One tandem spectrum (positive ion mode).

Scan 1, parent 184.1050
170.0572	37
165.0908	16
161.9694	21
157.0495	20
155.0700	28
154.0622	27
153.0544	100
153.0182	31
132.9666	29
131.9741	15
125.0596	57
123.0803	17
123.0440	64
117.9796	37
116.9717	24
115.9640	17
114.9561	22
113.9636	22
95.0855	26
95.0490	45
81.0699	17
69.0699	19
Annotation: Ion formula probably C10H15O3+. What was isolated is the M+1 isotope of that ion. Confidence 0.69. RT = 10 s

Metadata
Instrument: Q Exactive
Sample: method: C18 positive ESI Q Exactive Plus; run type: blank
Data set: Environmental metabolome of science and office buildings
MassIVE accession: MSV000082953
